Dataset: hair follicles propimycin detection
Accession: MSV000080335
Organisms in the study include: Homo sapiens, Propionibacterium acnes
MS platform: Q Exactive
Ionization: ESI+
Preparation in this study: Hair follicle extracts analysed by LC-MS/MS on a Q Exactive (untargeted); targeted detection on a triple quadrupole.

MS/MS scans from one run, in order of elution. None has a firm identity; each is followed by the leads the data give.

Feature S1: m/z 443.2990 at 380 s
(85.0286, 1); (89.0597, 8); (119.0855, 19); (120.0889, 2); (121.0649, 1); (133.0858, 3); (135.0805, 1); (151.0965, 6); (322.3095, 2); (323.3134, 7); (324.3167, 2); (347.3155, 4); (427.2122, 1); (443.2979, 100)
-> Low-mass fragments fit 135.0805 C9H11O+, 121.0649 C8H9O+, 119.0855 C9H11+, 89.0597 C4H9O2+, 85.0286 C4H5O2+. Formula: undetermined. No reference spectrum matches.

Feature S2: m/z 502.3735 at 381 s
(85.1012, 16) (C6H13+); (89.0597, 100); (121.0647, 54) (C8H9O+); (133.0858, 71); (147.0803, 11) (C10H11O+); (165.0910, 45) (C10H13O2+); (177.1121, 19); (209.1172, 16) (C12H17O3+); (247.2053, 24) (C17H27O+); (291.2312, 34); (359.2065, 52) (C18H31O7+); (360.2098, 14); (485.3468, 26) (C27H49O7+ loss of NH3); (486.3504, 10)
-> Tentatively CCCCCCCCCc1ccc(OCCOCCOCCOCCOCCOCCO)cc1 or a related isomer (C27H48O7, [M+NH4]+). Likely class: Benzene and substituted derivatives.
Possible structures for C27H48O7 [M+NH4]+ (probability): CCCCCCC(C)(C)c1ccc(OCCOCCOCCOCCOCCOCCO)cc1 0.21; CCCCCCCCCc1ccc(OCCOCCOCCOCCOCCOCCO)cc1 0.14; other 0.65

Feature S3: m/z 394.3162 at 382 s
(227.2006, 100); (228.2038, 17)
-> Ion C20H44NO6+, likely [M+NH4]+ of C20H40O6; structure open. Much of the strong signal is not assigned to this ion.

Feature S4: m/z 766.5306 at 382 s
(85.1012, 16) (C6H13+); (87.0441, 27) (C4H7O2+); (89.0597, 100) (C4H9O2+); (121.0647, 17) (C8H9O+); (131.0702, 11) (C6H11O3+); (133.0858, 70) (C6H13O3+); (135.0803, 7) (C9H11O+); (147.0803, 12) (C10H11O+); (149.0960, 10) (C10H13O+); (165.0910, 8) (C10H13O2+); (177.1122, 21) (C8H17O4+); (247.2054, 18) (C17H27O+); (291.2312, 26) (C19H31O2+); (447.3461, 7)
-> Tentatively CCCCCCCCCc1ccc(OCCOCCOCCOCCOCCOCCOCCOCCOCCOCCOCCOCCO)cc1 or a related isomer (C39H72O13, [M+NH4]+).
Possible structures for C39H72O13 [M+NH4]+ (probability): CCCCCCCCCc1ccc(OCCOCCOCCOCCOCCOCCOCCOCCOCCOCCOCCOCCO)cc1 0.33; CCCCCCC(C)(C)c1ccc(OCCOCCOCCOCCOCCOCCOCCOCCOCCOCCOCCOCCO)cc1 0.04; other 0.63

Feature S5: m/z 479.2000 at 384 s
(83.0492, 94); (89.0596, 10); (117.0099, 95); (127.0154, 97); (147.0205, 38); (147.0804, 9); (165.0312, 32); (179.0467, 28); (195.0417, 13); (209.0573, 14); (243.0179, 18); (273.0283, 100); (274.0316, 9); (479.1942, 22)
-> Low-mass fragments fit 89.0596 C4H9O2+, 83.0492 C5H7O+. Formula: undetermined. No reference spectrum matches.

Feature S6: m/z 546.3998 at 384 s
(85.1012, 23) (C6H13+); (87.0441, 10) (C4H7O2+); (89.0597, 100); (121.0648, 34) (C8H9O+); (133.0859, 72); (147.0804, 11) (C10H11O+); (165.0910, 24) (C10H13O2+); (177.1122, 20); (209.1173, 12) (C12H17O3+); (247.2053, 25) (C17H27O+); (291.2312, 33) (C19H31O2+); (292.2346, 8); (403.2327, 19) (C20H35O8+); (529.3734, 18) (C29H53O8+ loss of NH3)
-> Tentatively CCCCCCCCCc1ccc(OCCOCCOCCOCCOCCOCCOCCO)cc1 or a related isomer (C29H52O8, [M+NH4]+).
Possible structures for C29H52O8 [M+NH4]+ (probability): CCCCCCCCCc1ccc(OCCOCCOCCOCCOCCOCCOCCO)cc1 0.22; CCCCCCC(C)(C)c1ccc(OCCOCCOCCOCCOCCOCCOCCO)cc1 0.18; other 0.60

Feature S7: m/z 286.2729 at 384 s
(81.0700, 29) (C6H9+); (83.0856, 18) (C6H11+); (85.1012, 25) (C6H13+); (95.0855, 39) (C7H11+); (97.1012, 14) (C7H13+); (109.1012, 27) (C8H13+); (111.1167, 7) (C8H15+); (123.1167, 12); (244.2632, 11) (C15H34NO+ loss of C2H2O); (247.2088, 8); (268.2631, 32) (C17H34NO+ loss of H2O); (269.2466, 73) (C17H33O2+ loss of NH3); (270.2505, 16); (286.2734, 100) (C17H36NO2+ precursor)
-> [M+H]+ of C17H35NO2; probably Pentadecanoyl Ethanolamide, CCCCCCCCCCCCCCC(=O)NCCO or a near isomer.
Possible structures for C17H35NO2 [M+H]+ (probability): Pentadecanoyl Ethanolamide, CCCCCCCCCCCCCCC(=O)NCCO 0.10; other 0.90

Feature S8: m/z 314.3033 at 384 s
(81.0700, 19) (C6H9+); (83.0856, 15) (C6H11+); (93.0698, 12) (C7H9+); (95.0854, 17) (C7H11+); (109.1011, 16) (C8H13+); (119.0854, 100) (C9H11+); (121.1010, 27); (123.1167, 13); (135.1167, 23); (149.1324, 13) (C11H17+); (205.1950, 23); (223.2056, 15); (296.2939, 81) (C19H38NO+ loss of H2O); (297.2970, 21)
-> Ion C19H40NO2+, likely [M+H]+ of C19H39NO2; structure open. This scan alone may not settle the call.

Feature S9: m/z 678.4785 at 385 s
(85.1012, 16) (C6H13+); (87.0441, 19) (C4H7O2+); (89.0597, 100) (C4H9O2+); (121.0647, 19) (C8H9O+); (131.0703, 7) (C6H11O3+); (133.0859, 69) (C6H13O3+); (147.0804, 13) (C10H11O+); (149.0961, 9) (C10H13O+); (165.0910, 11) (C10H13O2+); (177.1122, 21) (C8H17O4+); (247.2054, 19) (C17H27O+); (291.2312, 29) (C19H31O2+); (292.2347, 7); (661.4521, 7) (C35H65O11+ loss of NH3)
-> Tentatively CCCCCCCCCc1ccc(OCCOCCOCCOCCOCCOCCOCCOCCOCCOCCO)cc1 or a related isomer (C35H64O11, [M+NH4]+). Likely class: Phenol ethers.
Possible structures for C35H64O11 [M+NH4]+ (probability): CCCCCCCCCc1ccc(OCCOCCOCCOCCOCCOCCOCCOCCOCCOCCO)cc1 0.18; CCCCCCC(C)(C)c1ccc(OCCOCCOCCOCCOCCOCCOCCOCCOCCOCCO)cc1 0.14; CC(C)CC(C)CC(C)c1ccc(OCCOCCOCCOCCOCCOCCOCCOCCOCCOCCO)cc1 0.06; other 0.62

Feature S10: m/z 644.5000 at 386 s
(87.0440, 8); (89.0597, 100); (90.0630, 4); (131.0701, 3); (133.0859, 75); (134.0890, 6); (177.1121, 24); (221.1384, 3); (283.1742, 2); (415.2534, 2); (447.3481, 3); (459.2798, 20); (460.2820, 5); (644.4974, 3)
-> Low-mass fragments fit 89.0597 C4H9O2+, 87.0440 C4H7O2+. Formula: undetermined. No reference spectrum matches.

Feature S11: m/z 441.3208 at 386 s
(85.1013, 30) (C6H13+); (89.0597, 100); (93.0699, 11) (C7H9+); (121.0647, 96) (C8H9O+); (122.0680, 9); (133.0859, 65); (147.0805, 11) (C10H11O+); (165.0910, 54) (C10H13O2+); (177.1125, 9); (209.1172, 20) (C12H17O3+); (247.2054, 20) (C17H27O+); (291.2313, 18) (C19H31O2+); (315.1799, 42) (C16H27O6+); (316.1830, 10)
-> Tentatively CCCCCCCCCc1ccc(OCCOCCOCCOCCOCCO)cc1 or a related isomer (C25H44O6, [M+H]+). Likely class: Benzene and substituted derivatives.
Possible structures for C25H44O6 [M+H]+ (probability): CCCCCCC(C)(C)c1ccc(OCCOCCOCCOCCOCCO)cc1 0.23; CCCCCCCCCc1ccc(OCCOCCOCCOCCOCCO)cc1 0.22; other 0.55

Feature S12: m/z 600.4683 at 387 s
(87.0441, 6) (C4H7O2+); (89.0597, 100) (C4H9O2+); (90.0630, 5); (107.0702, 3); (131.0701, 2); (133.0858, 71) (C6H13O3+); (134.0892, 4); (177.1121, 21) (C8H17O4+); (221.1383, 3); (283.1755, 2); (371.2278, 3); (415.2537, 21) (C18H39O10+); (416.2569, 6); (447.3465, 3)
-> [M+NH4]+ of C30H62O10; probably Polidocanol, CCCCCCCCCCCCOCCOCCOCCOCCOCCOCCOCCOCCOCCO or a near isomer. Likely class: Organooxygen compounds.
Possible structures for C30H62O10 [M+NH4]+ (probability): Polidocanol, CCCCCCCCCCCCOCCOCCOCCOCCOCCOCCOCCOCCOCCO 0.72; other 0.28

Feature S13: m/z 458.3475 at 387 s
(85.1012, 26) (C6H13+); (89.0597, 91); (121.0647, 77) (C8H9O+); (133.0858, 66); (147.0804, 11) (C10H11O+); (165.0910, 53) (C10H13O2+); (177.1122, 12); (209.1172, 22) (C12H17O3+); (247.2054, 20) (C17H27O+); (291.2312, 20); (315.1797, 100) (C16H27O6+); (316.1832, 21); (441.3208, 24) (C25H45O6+ loss of NH3); (442.3244, 7)
-> Tentatively CCCCCCCCCc1ccc(OCCOCCOCCOCCOCCO)cc1 or a related isomer (C25H44O6, [M+NH4]+). Likely class: Benzene and substituted derivatives.
Possible structures for C25H44O6 [M+NH4]+ (probability): CCCCCCC(C)(C)c1ccc(OCCOCCOCCOCCOCCO)cc1 0.28; CCCCCCCCCc1ccc(OCCOCCOCCOCCOCCO)cc1 0.14; other 0.58

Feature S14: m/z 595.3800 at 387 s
(89.0596, 2); (111.0415, 1) (C4H8NaO2+); (121.1010, 1); (127.0364, 1) (C4H8NaO3+); (133.0858, 1); (155.0677, 1) (C6H12NaO3+); (171.0627, 1) (C6H12NaO4+); (191.1793, 1) (C14H23+); (199.0942, 1) (C8H16NaO4+); (253.2159, 11) (C16H29O2+); (254.2192, 1); (259.1692, 1) (C17H23O2+); (509.2704, 1) (C25H42NaO9+ loss of C6H14); (595.3817, 100) (C31H56NaO9+ precursor)
-> Tentatively CCCCCCCCCc1ccc(OCCOCCOCCOCCOCCOCCOCCOCCO)cc1 or a related isomer (C31H56O9, [M+Na]+). This ion alone may not settle the call.

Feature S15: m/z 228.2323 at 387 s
(82.9894, 8); (83.0492, 100) (C5H7O+); (83.0857, 8) (C6H11+); (89.0597, 10); (93.0699, 15) (C7H9+); (95.0854, 8) (C7H11+); (109.1012, 7) (C8H13+); (117.0100, 11); (121.0647, 36); (122.0680, 20); (147.0206, 12); (173.1324, 7); (211.1481, 7); (228.2322, 88) (C14H30NO+ precursor)
-> Ion formula probably C14H30NO+.

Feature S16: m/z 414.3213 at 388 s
(85.1012, 22) (C6H13+); (89.0597, 51); (93.0699, 6) (C7H9+); (119.0855, 28) (C9H11+); (121.0647, 64) (C8H9O+); (122.0681, 6); (133.0858, 27); (147.0804, 6) (C10H11O+); (165.0910, 45) (C10H13O2+); (177.1121, 7); (209.1172, 12) (C12H17O3+); (271.1536, 100) (C14H23O5+); (272.1569, 18); (397.2946, 7) (C23H41O5+ loss of NH3)
-> Ion C23H44NO5+, likely [M+NH4]+ of C23H40O5; structure open.
Possible structures for C23H40O5 [M+NH4]+ (probability): CCCCCCC(C)(C)c1ccc(OCCOCCOCCOCCO)cc1 0.30; other 0.70

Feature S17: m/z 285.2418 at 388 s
(81.0700, 50) (C6H9+); (83.0856, 25) (C6H11+); (85.1012, 37) (C6H13+); (95.0855, 68) (C7H11+); (97.1012, 24) (C7H13+); (109.1012, 41) (C8H13+); (111.1168, 12) (C8H15+); (123.1168, 24); (141.1273, 21) (C9H17O+); (229.2163, 10) (C14H29O2+ loss of C3H4O); (231.2107, 9) (C17H27+ loss of 3 H2O); (268.2633, 11); (269.2469, 29); (285.2420, 100) (C17H33O3+ precursor)
-> Tentatively the lipid MG 14:0 (C17H34O4, [M+H-H2O]+).

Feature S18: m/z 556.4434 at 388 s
(87.0441, 5) (C4H7O2+); (89.0597, 100) (C4H9O2+); (90.0630, 4); (107.0703, 3); (133.0859, 74) (C6H13O3+); (134.0892, 5); (177.1121, 22) (C8H17O4+); (178.1154, 2); (221.1382, 3); (283.1744, 4) (C12H27O7+); (327.2005, 3); (371.2277, 30) (C16H35O9+); (372.2312, 6); (447.3470, 3)
-> [M+NH4]+ of C28H58O9; probably Octaethylene glycol monododecyl ether, CCCCCCCCCCCCOCCOCCOCCOCCOCCOCCOCCOCCO or a near isomer. Likely class: Organooxygen compounds.
Possible structures for C28H58O9 [M+NH4]+ (probability): Octaethylene glycol monododecyl ether, CCCCCCCCCCCCOCCOCCOCCOCCOCCOCCOCCOCCO 0.74; other 0.26

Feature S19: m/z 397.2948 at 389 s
(85.1012, 26) (C6H13+); (89.0597, 66); (93.0699, 12) (C7H9+); (119.0855, 89) (C9H11+); (120.0888, 11); (121.0647, 100) (C8H9O+); (122.0680, 9); (133.0647, 9) (C9H9O+); (133.0858, 30); (135.0802, 15) (C9H11O+); (165.0910, 52) (C10H13O2+); (209.1171, 14) (C12H17O3+); (271.1534, 56) (C14H23O5+); (272.1568, 11)
-> Tentatively nonoxynol 4, CCCCCCCCCc1ccc(OCCOCCOCCOCCO)cc1 or a related isomer (C23H40O5, [M+H]+).
Possible structures for C23H40O5 [M+H]+ (probability): CCCCCCC(C)(C)c1ccc(OCCOCCOCCOCCO)cc1 0.25; nonoxynol 4, CCCCCCCCCc1ccc(OCCOCCOCCOCCO)cc1 0.19; other 0.56

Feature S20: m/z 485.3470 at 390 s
(85.1013, 21) (C6H13+); (89.0597, 100); (93.0699, 9) (C7H9+); (119.0856, 11) (C9H11+); (121.0648, 64) (C8H9O+); (133.0859, 60); (147.0804, 14) (C10H11O+); (149.0961, 8) (C10H13O+); (165.0910, 36) (C10H13O2+); (177.1123, 13); (209.1172, 12) (C12H17O3+); (247.2054, 19) (C17H27O+); (291.2313, 25) (C19H31O2+); (359.2066, 13) (C18H31O7+)
-> Tentatively CCCCCCCCCc1ccc(OCCOCCOCCOCCOCCOCCO)cc1 or a related isomer (C27H48O7, [M+H]+). Likely class: Benzene and substituted derivatives.
Possible structures for C27H48O7 [M+H]+ (probability): CCCCCCCCCc1ccc(OCCOCCOCCOCCOCCOCCO)cc1 0.12; CCCCCCC(C)(C)c1ccc(OCCOCCOCCOCCOCCOCCO)cc1 0.12; other 0.76

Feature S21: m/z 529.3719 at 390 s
(85.1012, 21) (C6H13+); (87.0441, 11) (C4H7O2+); (89.0597, 100); (121.0647, 48) (C8H9O+); (133.0859, 64); (135.0803, 9) (C9H11O+); (147.0804, 14) (C10H11O+); (149.0960, 11) (C10H13O+); (165.0910, 29) (C10H13O2+); (177.1122, 14); (209.1169, 10) (C12H17O3+); (247.2053, 20) (C17H27O+); (291.2312, 26) (C19H31O2+); (447.3468, 8) (C28H47O4+ loss of CH6O4)
-> Ion C29H53O8+, likely [M+H]+ of C29H52O8; structure open.
Possible structures for C29H52O8 [M+H]+ (probability): CCCCCCCCCc1ccc(OCCOCCOCCOCCOCCOCCOCCO)cc1 0.22; CCCCCCC(C)(C)c1ccc(OCCOCCOCCOCCOCCOCCOCCO)cc1 0.15; other 0.63

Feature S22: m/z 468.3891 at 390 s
(85.1013, 2); (87.0441, 3); (89.0597, 100); (90.0630, 4); (107.0702, 3); (133.0858, 67); (134.0891, 4); (177.1120, 20); (178.1155, 2); (195.1226, 5) (C8H19O5+); (239.1486, 4); (283.1745, 60) (C12H27O7+); (284.1779, 9); (447.3475, 3)
-> Ion C24H54NO7+, likely [M+NH4]+ of C24H50O7; structure open. Likely class: Organooxygen compounds.
Possible structures for C24H50O7 [M+NH4]+ (probability): Hexaethylene glycol monododecyl ether, CCCCCCCCCCCCOCCOCCOCCOCCOCCOCCO 0.36; CCCCCCCCCCC(C)OCCOCCOCCOCCOCCOCCO (in silico) 0.05; other 0.59

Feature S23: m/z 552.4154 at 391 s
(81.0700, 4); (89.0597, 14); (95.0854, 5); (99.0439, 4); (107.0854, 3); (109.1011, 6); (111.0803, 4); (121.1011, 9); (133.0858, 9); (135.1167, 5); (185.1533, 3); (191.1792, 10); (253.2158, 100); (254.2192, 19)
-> Low-mass fragments fit 109.1011 C8H13+, 95.0854 C7H11+, 89.0597 C4H9O2+. Formula candidates: C32H59NO4P+, score 0.20; C34H54N3O3+, score 0.20. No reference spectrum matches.

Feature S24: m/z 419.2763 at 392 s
(81.0700, 2); (89.0597, 3); (95.0854, 3); (99.0439, 2); (109.1012, 3); (121.1011, 5); (135.1167, 3); (191.1792, 4) (C14H23+); (253.2159, 88) (C16H29O2+); (254.2192, 8); (293.1354, 2); (419.2765, 100) (C23H40NaO5+ precursor)
-> Ion formula probably C23H40NaO5+. This scan alone may not settle the call.

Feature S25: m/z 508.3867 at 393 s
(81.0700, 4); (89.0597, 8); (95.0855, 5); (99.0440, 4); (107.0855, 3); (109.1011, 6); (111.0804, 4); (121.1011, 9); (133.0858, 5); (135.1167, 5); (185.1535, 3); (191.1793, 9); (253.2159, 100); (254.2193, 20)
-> Low-mass fragments fit 109.1011 C8H13+, 95.0855 C7H11+, 89.0597 C4H9O2+. Formula candidates: C26H54NO8+, score 0.11; C30H51N3NaO2+, score 0.08. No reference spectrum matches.

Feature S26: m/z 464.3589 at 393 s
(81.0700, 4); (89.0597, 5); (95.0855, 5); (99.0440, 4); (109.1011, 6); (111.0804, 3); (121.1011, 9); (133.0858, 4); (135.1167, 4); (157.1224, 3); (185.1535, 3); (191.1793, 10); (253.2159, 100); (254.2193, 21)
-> Formula candidates: C24H50NO7+, score 0.58. The first would be C24H46O7 as [M+NH4]+. If C24H50NO7+: peaks explained: 253.2159 C16H29O2+, 191.1793 C14H23+, 109.1011 C8H13+, 95.0855 C7H11+, 81.0700 C6H9+. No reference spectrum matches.

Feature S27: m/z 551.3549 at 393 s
(81.0699, 1) (C6H9+); (89.0597, 3); (95.0855, 1) (C7H11+); (109.1011, 1) (C8H13+); (111.0415, 1) (C4H8NaO2+); (121.1011, 2); (127.0365, 1) (C4H8NaO3+); (133.0858, 2); (171.0626, 1) (C6H12NaO4+); (191.1794, 2) (C14H23+); (199.0936, 1) (C8H16NaO4+); (253.2159, 25) (C16H29O2+); (254.2192, 2); (551.3552, 100) (C29H52NaO8+ precursor)
-> Tentatively CCCCCCCCCc1ccc(OCCOCCOCCOCCOCCOCCOCCO)cc1 or a related isomer (C29H52O8, [M+Na]+). This ion alone may not settle the call.

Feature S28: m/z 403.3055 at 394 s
(81.0700, 9) (C6H9+); (89.0597, 8); (95.0855, 10) (C7H11+); (99.0440, 10) (C5H7O2+); (107.0855, 5) (C8H11+); (109.1012, 11) (C8H13+); (111.0804, 6) (C7H11O+); (121.1011, 15); (123.1167, 4); (135.1167, 8); (185.1535, 5) (C11H21O2+); (191.1793, 13) (C14H23+); (253.2159, 100) (C16H29O2+); (254.2193, 22)
-> Ion C22H43O6+, likely [M+H]+ of C22H42O6; structure open.

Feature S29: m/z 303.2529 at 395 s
(81.0700, 53) (C6H9+); (83.0856, 20) (C6H11+); (85.1012, 57) (C6H13+); (91.0542, 100) (C7H7+); (95.0855, 87) (C7H11+); (97.1012, 21) (C7H13+); (99.0804, 13) (C6H11O+); (109.1012, 46) (C8H13+); (111.1168, 15) (C8H15+); (123.1167, 21); (211.2056, 34) (C14H27O+ loss of C3H8O3); (212.2372, 58); (285.2419, 74) (C17H33O3+ loss of H2O); (286.2451, 19)
-> Probably MG 14:0, C17H34O4, as [M+H]+.
